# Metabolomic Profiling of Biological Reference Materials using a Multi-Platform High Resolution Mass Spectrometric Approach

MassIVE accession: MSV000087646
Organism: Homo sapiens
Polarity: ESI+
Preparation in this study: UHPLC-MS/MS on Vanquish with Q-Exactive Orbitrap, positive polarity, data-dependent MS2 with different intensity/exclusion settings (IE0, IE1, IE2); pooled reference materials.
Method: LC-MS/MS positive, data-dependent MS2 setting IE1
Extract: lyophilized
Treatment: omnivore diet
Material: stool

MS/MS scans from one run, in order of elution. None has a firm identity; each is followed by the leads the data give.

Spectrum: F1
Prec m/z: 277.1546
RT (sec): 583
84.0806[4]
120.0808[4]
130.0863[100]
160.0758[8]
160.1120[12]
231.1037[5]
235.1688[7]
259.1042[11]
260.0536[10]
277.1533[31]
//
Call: Best ion formula, uncertain: C15H21N2O3+. Class: Carboxylic acids and derivatives. Estimated probability 0.74.
Ranked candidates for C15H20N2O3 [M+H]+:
NC(Cc1ccccc1)C(=O)N1CCCCC1C(=O)O, p=0.06
CC1(C(=O)O)CCCN1C(=O)C(N)Cc1ccccc1, p=0.05
CC(C(=O)O)N1C(=O)C(Cc2ccccc2)NC1(C)C, p=0.04
not listed, p=0.85
Annotated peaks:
277.1533: precursor
160.1120: C11H14N+
160.0758: C10H10NO+
130.0863: C6H12NO2+
120.0808: C8H10N+

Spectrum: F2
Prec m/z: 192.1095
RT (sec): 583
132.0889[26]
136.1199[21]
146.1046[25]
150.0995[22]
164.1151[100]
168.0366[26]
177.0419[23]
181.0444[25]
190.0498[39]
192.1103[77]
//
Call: Best ion formula, uncertain: C12H15O2+. What was isolated is the M+1 isotope of that ion.

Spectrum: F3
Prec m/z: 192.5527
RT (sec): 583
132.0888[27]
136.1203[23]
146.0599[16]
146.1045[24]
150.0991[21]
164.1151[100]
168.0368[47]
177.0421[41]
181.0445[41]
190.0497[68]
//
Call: Formula: undetermined. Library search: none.

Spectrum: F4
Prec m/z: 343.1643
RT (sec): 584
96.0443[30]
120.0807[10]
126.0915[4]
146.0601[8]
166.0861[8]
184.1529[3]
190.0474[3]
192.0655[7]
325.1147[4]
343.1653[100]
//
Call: Likely formula C19H22N2O4 ([M+H]+, ion C19H23N2O4+). Class: Carboxylic acids and derivatives. Estimated probability 0.82.
Annotated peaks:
343.1653: precursor
192.0655: C10H10NO3+
166.0861: C9H12NO2+
146.0601: C9H8NO+
126.0915: C7H12NO+
120.0807: C8H10N+
96.0443: C5H6NO+

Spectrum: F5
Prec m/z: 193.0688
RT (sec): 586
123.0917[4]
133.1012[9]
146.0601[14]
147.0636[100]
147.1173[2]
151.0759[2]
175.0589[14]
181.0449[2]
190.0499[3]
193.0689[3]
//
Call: Likely siloxane background ion. Estimated probability 0.95.

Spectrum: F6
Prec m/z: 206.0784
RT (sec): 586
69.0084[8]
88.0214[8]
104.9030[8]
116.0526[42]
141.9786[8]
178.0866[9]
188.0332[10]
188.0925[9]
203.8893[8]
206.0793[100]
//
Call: Ion formula C9H13NNaO3+; adduct and structure open. This ion alone may not settle the call.

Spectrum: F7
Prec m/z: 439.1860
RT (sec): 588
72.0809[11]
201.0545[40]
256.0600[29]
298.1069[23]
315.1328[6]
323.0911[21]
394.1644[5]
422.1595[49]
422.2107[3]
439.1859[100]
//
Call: Likely formula C24H26N2O6 ([M+H]+, ion C24H27N2O6+). Estimated probability 0.85.
Annotated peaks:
439.1859: precursor
422.1595: C24H24NO6+ (loss of NH3)
394.1644: C23H24NO5+ (loss of CH3NO)
323.0911: C19H15O5+
315.1328: C17H19N2O4+
298.1069: C17H16NO4+
256.0600: C14H10NO4+
201.0545: C12H9O3+
72.0809: C4H10N+

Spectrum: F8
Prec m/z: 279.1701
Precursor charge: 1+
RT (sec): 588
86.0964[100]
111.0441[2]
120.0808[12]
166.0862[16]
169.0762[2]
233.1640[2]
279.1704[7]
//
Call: [M+H]+ of C15H22N2O3; probably H-Leu-Phe-OH, CC(C)CC(N)C(=O)NC(Cc1ccccc1)C(=O)O or a near isomer. Estimated probability 0.74.
Ranked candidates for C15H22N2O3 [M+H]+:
H-Leu-Phe-OH, CC(C)CC(N)C(=O)NC(Cc1ccccc1)C(=O)O, p=0.41
H-Ile-Phe, CCC(C)C(N)C(=O)NC(Cc1ccccc1)C(=O)O, p=0.06
not listed, p=0.53
Annotated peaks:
279.1704: precursor
166.0862: C9H12NO2+
120.0808: C8H10N+
86.0964: C5H12N+

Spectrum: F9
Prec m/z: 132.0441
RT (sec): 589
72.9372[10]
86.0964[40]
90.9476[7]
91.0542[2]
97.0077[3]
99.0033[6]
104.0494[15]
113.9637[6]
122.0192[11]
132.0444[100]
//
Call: Best ion formula, uncertain: C8H6NO+. May be an in-source fragment.

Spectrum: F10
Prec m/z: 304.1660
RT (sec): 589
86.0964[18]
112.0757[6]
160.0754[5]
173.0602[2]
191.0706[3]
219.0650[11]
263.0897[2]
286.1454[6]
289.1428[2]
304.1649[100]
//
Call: Tentatively Val-trp, CC(C)C(N)C(=O)NC(Cc1c[nH]c2ccccc12)C(=O)O or a related isomer (C16H21N3O3, [M+H]+). A better scan would help confirm this. Estimated probability 0.53.
Ranked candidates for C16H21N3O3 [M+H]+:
Val-trp, CC(C)C(N)C(=O)NC(Cc1c[nH]c2ccccc12)C(=O)O, p=0.20
2-(2-aminopentanoylamino)-3-(1H-indol-3-yl)propanoic acid, CCCC(N)C(=O)NC(Cc1c[nH]c2ccccc12)C(=O)O, p=0.09
not listed, p=0.71
Annotated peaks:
304.1649: precursor
289.1428: C15H19N3O3+•
191.0706: C11H11O3+
173.0602: C11H9O2+
160.0754: C10H10NO+
112.0757: C6H10NO+
86.0964: C5H12N+

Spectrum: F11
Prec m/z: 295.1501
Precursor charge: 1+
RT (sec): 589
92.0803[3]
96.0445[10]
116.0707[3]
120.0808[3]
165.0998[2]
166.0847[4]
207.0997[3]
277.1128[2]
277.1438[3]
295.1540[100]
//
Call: Low-mass fragments fit 116.0707 C5H10NO2+. Formula: undetermined. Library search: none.

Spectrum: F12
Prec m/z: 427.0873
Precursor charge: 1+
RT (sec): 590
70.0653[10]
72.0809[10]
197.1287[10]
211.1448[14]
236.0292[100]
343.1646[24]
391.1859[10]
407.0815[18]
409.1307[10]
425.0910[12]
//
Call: Neutral losses: HF to 407.0815. Low-mass fragments fit 72.0809 C4H10N+, 70.0653 C4H8N+. Formula: undetermined. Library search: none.

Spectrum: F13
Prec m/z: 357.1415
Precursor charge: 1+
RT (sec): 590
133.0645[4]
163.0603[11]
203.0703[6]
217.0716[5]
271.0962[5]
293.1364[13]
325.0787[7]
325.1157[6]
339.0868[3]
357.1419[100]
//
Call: Ion formula C17H22N2NaO5+; adduct and structure open. This ion alone may not settle the call. Estimated probability 0.95.
Annotated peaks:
357.1419: precursor
325.1157: C16H18N2NaO4+ (loss of CH4O)
271.0962: C16H15O4+ (loss of CH7N2NaO)
217.0716: C10H12NNaO3+•
203.0703: C12H11O3+
163.0603: C6H11O5+
133.0645: C9H9O+

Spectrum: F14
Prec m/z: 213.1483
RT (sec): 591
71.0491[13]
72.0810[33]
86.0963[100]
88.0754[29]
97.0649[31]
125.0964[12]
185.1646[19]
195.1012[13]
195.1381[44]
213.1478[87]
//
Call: Neutral losses: H2O to 195.1381. Low-mass fragments fit 125.0964 C8H13O+, 97.0649 C6H9O+, 71.0491 C4H7O+. Formula: undetermined. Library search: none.

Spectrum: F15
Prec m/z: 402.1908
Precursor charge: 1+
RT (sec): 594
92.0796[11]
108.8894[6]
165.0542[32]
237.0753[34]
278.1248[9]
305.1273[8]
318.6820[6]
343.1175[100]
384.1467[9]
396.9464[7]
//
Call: Neutral losses: C3H9N to 343.1175. Formula candidates: C22H28NO6+ 0.70. Assuming C22H28NO6+: assigned ions: 343.1175 C19H19O6+, 237.0753 C12H13O5+, 165.0542 C9H9O3+. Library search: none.

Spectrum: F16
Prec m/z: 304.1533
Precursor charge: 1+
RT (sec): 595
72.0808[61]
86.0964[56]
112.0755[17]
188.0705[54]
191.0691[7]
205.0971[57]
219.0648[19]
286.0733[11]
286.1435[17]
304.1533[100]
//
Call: Best ion formula, uncertain: C17H22NO4+. A better scan would help confirm this. Estimated probability 0.58.
Annotated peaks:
304.1533: precursor
286.1435: C17H20NO3+ (loss of H2O)
219.0648: C12H11O4+ (loss of C5H11N)
188.0705: C11H10NO2+
112.0755: C6H10NO+
86.0964: C5H12N+
72.0808: C4H10N+

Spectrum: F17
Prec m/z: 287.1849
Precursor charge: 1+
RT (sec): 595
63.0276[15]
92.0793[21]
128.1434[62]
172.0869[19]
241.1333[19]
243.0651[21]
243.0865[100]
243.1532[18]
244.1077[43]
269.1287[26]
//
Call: Ion formula C15H27O5+; adduct and structure open. This ion alone may not settle the call.

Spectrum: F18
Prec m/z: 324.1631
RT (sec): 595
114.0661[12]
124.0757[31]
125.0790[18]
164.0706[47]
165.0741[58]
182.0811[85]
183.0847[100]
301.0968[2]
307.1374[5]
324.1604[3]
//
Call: Low-mass fragments fit 124.0757 C7H10NO+, 114.0661 C4H8N3O+. Formula: undetermined. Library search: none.

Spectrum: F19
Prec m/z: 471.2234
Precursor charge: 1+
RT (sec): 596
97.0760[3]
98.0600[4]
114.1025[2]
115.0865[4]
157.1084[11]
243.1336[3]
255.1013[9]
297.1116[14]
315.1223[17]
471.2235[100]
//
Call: Formula candidates: C24H31N4O6+ 0.85. Top candidate: [M+H]+ of C24H30N4O6. Assuming C24H31N4O6+: assigned ions: 315.1223 C18H19O5+, 297.1116 C18H17O4+, 255.1013 C16H15O3+, 243.1336 C11H19N2O4+, 157.1084 C6H13N4O+, 115.0865 C5H11N2O+, 114.1025 C5H12N3+, 98.0600 C5H8NO+, 97.0760 C5H9N2+. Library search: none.

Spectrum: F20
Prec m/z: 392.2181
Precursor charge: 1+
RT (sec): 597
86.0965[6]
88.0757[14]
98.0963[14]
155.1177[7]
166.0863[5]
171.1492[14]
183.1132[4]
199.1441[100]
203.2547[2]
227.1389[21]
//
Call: Best ion formula, uncertain: C20H30N3O5+. Estimated probability 0.62.
Annotated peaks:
227.1389: C11H19N2O3+
199.1441: C10H19N2O2+
183.1132: C9H15N2O2+
171.1492: C9H19N2O+
166.0863: C9H12NO2+
155.1177: C8H15N2O+
98.0963: C6H12N+
88.0757: C4H10NO+
86.0965: C5H12N+

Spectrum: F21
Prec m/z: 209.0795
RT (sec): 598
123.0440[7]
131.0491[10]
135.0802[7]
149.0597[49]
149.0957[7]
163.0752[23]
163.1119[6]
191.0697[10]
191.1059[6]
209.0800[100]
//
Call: Neutral losses: H2O to 191.0697, CH2O2 to 163.0752, C2H2O3 to 135.0802. Low-mass fragments fit 149.0957 C10H13O+, 135.0802 C9H11O+, 123.0440 C7H7O2+. Formula: undetermined. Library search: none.

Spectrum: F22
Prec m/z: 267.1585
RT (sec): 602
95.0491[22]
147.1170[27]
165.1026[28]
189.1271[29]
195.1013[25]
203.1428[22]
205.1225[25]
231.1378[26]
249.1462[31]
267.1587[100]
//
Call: Ion formula C15H23O4+; adduct and structure open. Estimated probability 1.00.
Annotated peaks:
267.1587: precursor
231.1378: C15H19O2+ (loss of 2 H2O)
205.1225: C13H17O2+ (loss of C2H6O2)
203.1428: C14H19O+ (loss of CH2O2 + H2O)
195.1013: C11H15O3+ (loss of C4H8O)
189.1271: C13H17O+ (loss of C2H6O3)
147.1170: C11H15+
95.0491: C6H7O+

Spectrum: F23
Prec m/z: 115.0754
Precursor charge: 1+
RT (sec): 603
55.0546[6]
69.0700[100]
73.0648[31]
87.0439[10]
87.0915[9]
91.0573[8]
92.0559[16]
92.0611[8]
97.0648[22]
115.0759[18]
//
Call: Likely formula C6H10O2 ([M+H]+, ion C6H11O2+). A better scan would help confirm this. Estimated probability 0.84.
Ranked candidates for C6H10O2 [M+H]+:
Caprolactone, O=C1CCCCCO1, p=0.30
5-Hexanolide, CC1CCCC(=O)O1, p=0.07
Gamma-Caprolactone, CCC1CCC(=O)O1, p=0.05
not listed, p=0.58
Annotated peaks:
115.0759: precursor
97.0648: C6H9O+ (loss of H2O)
87.0439: C4H7O2+ (loss of C2H4)
73.0648: C4H9O+ (loss of C2H2O)
69.0700: C5H9+ (loss of CH2O2)
55.0546: C4H7+ (loss of C2H4O2)

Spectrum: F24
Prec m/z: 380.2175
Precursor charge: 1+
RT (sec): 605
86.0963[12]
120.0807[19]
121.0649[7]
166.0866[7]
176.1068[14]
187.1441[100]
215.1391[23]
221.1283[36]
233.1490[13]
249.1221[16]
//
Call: Likely formula C19H29N3O5 ([M+H]+, ion C19H30N3O5+). Class: Polypeptides. Estimated probability 0.97.
Ranked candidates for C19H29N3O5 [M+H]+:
Thr-Phe-Ile, CCC(C)C(NC(=O)C(Cc1ccccc1)NC(=O)C(N)C(C)O)C(=O)O, p=0.16
Thr-Phe-Leu, CC(C)CC(NC(=O)C(Cc1ccccc1)NC(=O)C(N)C(C)O)C(=O)O, p=0.05
not listed, p=0.79
Annotated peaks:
233.1490: C10H21N2O4+
221.1283: C12H17N2O2+
215.1391: C10H19N2O3+
187.1441: C9H19N2O2+
176.1068: C11H14NO+
166.0866: C9H12NO2+
121.0649: C8H9O+
120.0807: C8H10N+
86.0963: C5H12N+

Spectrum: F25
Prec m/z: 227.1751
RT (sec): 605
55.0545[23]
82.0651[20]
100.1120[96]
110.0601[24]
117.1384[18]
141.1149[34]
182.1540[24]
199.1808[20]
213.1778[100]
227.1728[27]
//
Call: Ion formula C12H23N2O2+; adduct and structure open. Estimated probability 0.99.
Annotated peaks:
227.1728: precursor
199.1808: C11H23N2O+ (loss of CO)
182.1540: C11H20NO+ (loss of CH3NO)
117.1384: C6H17N2+
110.0601: C6H8NO+
100.1120: C6H14N+
82.0651: C5H8N+
55.0545: C4H7+

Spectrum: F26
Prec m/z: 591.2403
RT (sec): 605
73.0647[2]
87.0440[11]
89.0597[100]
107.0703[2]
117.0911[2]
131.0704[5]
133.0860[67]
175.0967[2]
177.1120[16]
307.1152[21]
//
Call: Best ion formula, uncertain: C28H40NaO12+. This ion alone may not settle the call. Estimated probability 0.60.
Annotated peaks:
307.1152: C14H20NaO6+
177.1120: C8H17O4+
133.0860: C6H13O3+
131.0704: C6H11O3+
89.0597: C4H9O2+
87.0440: C4H7O2+

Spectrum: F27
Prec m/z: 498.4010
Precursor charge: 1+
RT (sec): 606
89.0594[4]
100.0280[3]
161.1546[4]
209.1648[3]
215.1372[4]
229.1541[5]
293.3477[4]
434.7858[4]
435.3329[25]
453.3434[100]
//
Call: Neutral losses: C2H7N to 453.3434. Formula: undetermined. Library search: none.

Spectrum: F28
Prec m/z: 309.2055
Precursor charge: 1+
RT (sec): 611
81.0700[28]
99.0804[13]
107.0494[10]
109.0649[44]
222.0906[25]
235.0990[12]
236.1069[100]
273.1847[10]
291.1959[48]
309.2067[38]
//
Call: Ion formula C18H29O4+; adduct and structure open. Estimated probability 0.94.
Annotated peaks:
309.2067: precursor
291.1959: C18H27O3+ (loss of H2O)
273.1847: C18H25O2+ (loss of 2 H2O)
109.0649: C7H9O+
107.0494: C7H7O+
99.0804: C6H11O+
81.0700: C6H9+

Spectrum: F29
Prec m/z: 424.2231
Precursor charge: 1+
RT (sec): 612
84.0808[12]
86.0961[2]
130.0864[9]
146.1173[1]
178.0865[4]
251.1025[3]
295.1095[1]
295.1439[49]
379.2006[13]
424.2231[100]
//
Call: Formula candidates: C24H30N3O4+ 0.77. Top candidate: [M+H]+ of C24H29N3O4. Assuming C24H30N3O4+: peaks explained: 379.2006 C23H27N2O3+, 295.1439 C18H19N2O2+, 251.1025 C12H15N2O4+, 178.0865 C10H12NO2+, 130.0864 C6H12NO2+, 86.0961 C5H12N+, 84.0808 C5H10N+. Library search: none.

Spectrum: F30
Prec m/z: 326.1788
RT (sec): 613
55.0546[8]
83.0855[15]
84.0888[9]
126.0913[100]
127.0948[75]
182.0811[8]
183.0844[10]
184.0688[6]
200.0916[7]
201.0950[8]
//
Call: Low-mass fragments fit 126.0913 C7H12NO+, 83.0855 C6H11+, 55.0546 C4H7+. Formula: undetermined. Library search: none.
